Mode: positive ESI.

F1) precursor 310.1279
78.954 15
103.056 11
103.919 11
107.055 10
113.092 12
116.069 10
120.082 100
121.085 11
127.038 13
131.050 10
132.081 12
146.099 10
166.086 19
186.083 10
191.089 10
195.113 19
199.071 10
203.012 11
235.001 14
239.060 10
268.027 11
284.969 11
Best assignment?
Tentative composition C15H20NO6+. (p = 0.84). tR 1.0 min.
Annotated peaks: 116.069 = C5H10NO2+ (loss of C10H10O4) | 120.082 = C8H10N+ (loss of C7H10O6) | 127.038 = C6H7O3+ (loss of C9H13NO3) | 131.050 = C9H7O+ (loss of C6H13NO5) | 132.081 = C9H10N+ (loss of C6H10O6) | 166.086 = C9H12NO2+ (loss of C6H8O4) | 191.089 = C8H15O5+ (loss of C7H5NO)

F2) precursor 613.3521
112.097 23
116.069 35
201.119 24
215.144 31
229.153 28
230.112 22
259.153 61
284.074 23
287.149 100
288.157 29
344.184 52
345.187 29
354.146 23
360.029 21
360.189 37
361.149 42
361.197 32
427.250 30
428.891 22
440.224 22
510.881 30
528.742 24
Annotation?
Fragments with one fitting formula: 116.069 C5H10NO2+. tR 4.5 min.

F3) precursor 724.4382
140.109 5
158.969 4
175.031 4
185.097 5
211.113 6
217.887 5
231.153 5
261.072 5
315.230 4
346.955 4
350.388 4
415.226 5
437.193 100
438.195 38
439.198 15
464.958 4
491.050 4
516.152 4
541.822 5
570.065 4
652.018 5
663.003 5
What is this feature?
Candidate ion formulas, none certain: C35H67NO12P+, score 0.17. tR 6.2 min.

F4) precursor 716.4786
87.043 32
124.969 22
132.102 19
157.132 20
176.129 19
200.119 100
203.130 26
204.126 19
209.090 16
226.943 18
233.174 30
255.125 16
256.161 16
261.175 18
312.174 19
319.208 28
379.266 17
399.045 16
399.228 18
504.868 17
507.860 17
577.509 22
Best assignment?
Fragments with one fitting formula: 87.043 C4H7O2+. tR 10.1 min.

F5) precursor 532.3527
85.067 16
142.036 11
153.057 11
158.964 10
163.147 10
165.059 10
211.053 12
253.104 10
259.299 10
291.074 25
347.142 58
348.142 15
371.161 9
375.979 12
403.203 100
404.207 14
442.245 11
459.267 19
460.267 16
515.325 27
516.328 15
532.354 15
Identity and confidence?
Tentative composition C31H51NO4P+. Another ion of the same compound would help confirm this. (p = 0.62). tR 9.6 min.
Annotated peaks: 163.147 = C12H19+ | 347.142 = C19H24O4P+ (loss of C12H27N) | 403.203 = C23H32O4P+ (loss of C8H19N) | 459.267 = C27H40O4P+ (loss of C4H11N) | 515.325 = C31H48O4P+ (loss of NH3) | 532.354 = precursor

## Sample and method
Source given for the study: Homo sapiens
Mass spectrometer: maXis
Preparation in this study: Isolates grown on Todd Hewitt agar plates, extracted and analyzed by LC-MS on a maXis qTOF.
Sample metadata: medium: Todd Hewitt agar; material: clinical isolate from cystic fibrosis patient
Study: CF Strains Todd Hewitt Agar
